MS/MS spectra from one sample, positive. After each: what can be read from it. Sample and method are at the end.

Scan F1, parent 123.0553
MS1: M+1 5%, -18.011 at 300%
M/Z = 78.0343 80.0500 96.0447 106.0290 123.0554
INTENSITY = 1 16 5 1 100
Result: [M+H]+ of C6H6N2O; probably Nicotinamide, NC(=O)c1cccnc1 or a near isomer. (p = 0.73). RT 1.8 min. CE 30.
Annotated peaks: 123.0554: C6H7N2O+ precursor; 106.0290: C6H4NO+ (loss of NH3); 96.0447: C5H6NO+ (loss of HCN); 80.0500: C5H6N+ (loss of HNCO); 78.0343: C5H4N+ (loss of CH3NO)
Chance of each structure for C6H6N2O [M+H]+: Nicotinamide, NC(=O)c1cccnc1: 0.45; none of these: 0.55

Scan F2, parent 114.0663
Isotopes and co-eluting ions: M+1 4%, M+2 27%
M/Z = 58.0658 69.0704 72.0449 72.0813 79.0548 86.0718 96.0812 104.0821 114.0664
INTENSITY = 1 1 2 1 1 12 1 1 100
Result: Tentatively Creatinine, CN1CC(=O)NC1=N or a related isomer (C4H7N3O, [M+H]+). (p = 0.54). RT 1.8 min. CE 30.
Annotated peaks: 114.0664: C4H8N3O+ precursor; 86.0718: C3H8N3+ (loss of CO); 72.0449: C3H6NO+ (loss of CH2N2); 58.0658: C3H8N+ (loss of CN2O)
Chance of each structure: Creatinine, CN1CC(=O)NC1=N as [M+H]+: 0.27; Creatine, CN(CC(=O)O)C(=N)N as [M+H-H2O]+: 0.07; none of these: 0.66

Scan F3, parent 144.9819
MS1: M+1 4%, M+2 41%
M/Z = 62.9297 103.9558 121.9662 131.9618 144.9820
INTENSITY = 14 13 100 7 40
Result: Likely inorganic or metal-containing ion. (p = 0.80). RT 1.8 min. CE 30.

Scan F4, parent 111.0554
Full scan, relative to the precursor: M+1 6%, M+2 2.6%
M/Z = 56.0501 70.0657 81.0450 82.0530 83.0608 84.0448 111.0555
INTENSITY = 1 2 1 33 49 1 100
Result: Tentatively Imidazole-4-acetaldehyde, O=CCc1c[nH]cn1 (C5H6N2O, [M+H]+). (p = 0.59). RT 1.8 min. CE 30.
Annotated peaks: 111.0555: C5H7N2O+ precursor; 83.0608: C4H7N2+ (loss of CO)
Chance of each structure for C5H6N2O [M+H]+: Imidazole-4-acetaldehyde, O=CCc1c[nH]cn1: 0.59; none of these: 0.41

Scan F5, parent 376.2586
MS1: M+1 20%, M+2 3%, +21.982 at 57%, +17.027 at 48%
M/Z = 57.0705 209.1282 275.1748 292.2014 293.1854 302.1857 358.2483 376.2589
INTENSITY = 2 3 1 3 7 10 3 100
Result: [M+H]+ of C21H33N3O3, probably CC(C)(C)C(=O)Nc1cc(NC(=O)C(C)(C)C)cc(NC(=O)C(C)(C)C)c1. (p = 0.76). RT 1.8 min. CE 30.
Annotated peaks: 376.2589: C21H34N3O3+ precursor; 358.2483: C21H32N3O2+ (loss of H2O); 302.1857: C17H24N3O2+ (loss of C4H10O); 293.1854: C16H25N2O3+ (loss of C5H9N); 292.2014: C16H26N3O2+ (loss of C5H8O); 275.1748: C16H23N2O2+; 209.1282: C11H17N2O2+; 57.0705: C4H9+
Chance of each structure for C21H33N3O3 [M+H]+: CC(C)(C)C(=O)Nc1cc(NC(=O)C(C)(C)C)cc(NC(=O)C(C)(C)C)c1: 0.76; none of these: 0.24

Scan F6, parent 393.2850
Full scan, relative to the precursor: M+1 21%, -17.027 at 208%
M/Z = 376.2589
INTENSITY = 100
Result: Tentative composition C21H37N4O3+. This scan alone may not settle the call. (p = 0.76). RT 1.9 min. CE 30.
Annotated peaks: 376.2589: C21H34N3O3+ (loss of NH3)
Chance of each structure for C21H33N3O3 [M+NH4]+: CC(C)(C)C(=O)Nc1cc(NC(=O)C(C)(C)C)cc(NC(=O)C(C)(C)C)c1: 0.28; CC(C)(C)C(=O)Nc1ccc(NC(=O)C(C)(C)C)c(NC(=O)C(C)(C)C)c1: 0.04; CC(C)CC(=O)Nc1cc(NC(=O)C(C)(C)C)cc(NC(=O)C(C)(C)C)c1: 0.03; none of these: 0.65

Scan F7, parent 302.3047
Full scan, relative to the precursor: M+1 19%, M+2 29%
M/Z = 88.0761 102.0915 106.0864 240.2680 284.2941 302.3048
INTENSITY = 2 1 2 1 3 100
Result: Ion formula C18H40NO2+; adduct and structure open. (p = 1.00). RT 1.9 min. CE 30.
Annotated peaks: 302.3048: C18H40NO2+ precursor; 284.2941: C18H38NO+ (loss of H2O); 240.2680: C16H34N+ (loss of C2H6O2); 106.0864: C4H12NO2+; 102.0915: C5H12NO+; 88.0761: C4H10NO+
Chance of each structure: stearic acid, CCCCCCCCCCCCCCCCCC(=O)O as [M+NH4]+: 0.30; 2,2'-(Tetradecylimino)diethanol, CCCCCCCCCCCCCCN(CCO)CCO as [M+H]+: 0.08; none of these: 0.62

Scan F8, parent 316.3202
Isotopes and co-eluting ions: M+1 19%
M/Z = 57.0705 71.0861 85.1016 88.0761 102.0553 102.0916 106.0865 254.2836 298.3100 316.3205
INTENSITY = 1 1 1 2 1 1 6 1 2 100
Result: Tentatively 2-[2-hydroxyethyl(pentadecyl)amino]ethanol, CCCCCCCCCCCCCCCN(CCO)CCO or a related isomer (C19H41NO2, [M+H]+). (p = 0.54). RT 1.9 min. CE 30.
Annotated peaks: 316.3205: C19H42NO2+ precursor; 298.3100: C19H40NO+ (loss of H2O); 254.2836: C17H36N+ (loss of C2H6O2); 106.0865: C4H12NO2+; 102.0916: C5H12NO+; 88.0761: C4H10NO+; 85.1016: C6H13+; 71.0861: C5H11+; 57.0705: C4H9+
Chance of each structure: 2-[2-hydroxyethyl(pentadecyl)amino]ethanol, CCCCCCCCCCCCCCCN(CCO)CCO as [M+H]+: 0.54; FA 19:0, CCCCCCCCCCCCCCCCCCC(=O)O as [M+NH4]+: 0.04; none of these: 0.42

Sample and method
Organism or sample type: Mus musculus
Mass spectrometer: Thermo Q Exactive HF-X Orbitrap
Run details: extract: acetonitrile/methanol/water 4/4/2; method: HILIC positive mode; genotype: wild type; material: Liver; treatment: fed (control)
Project: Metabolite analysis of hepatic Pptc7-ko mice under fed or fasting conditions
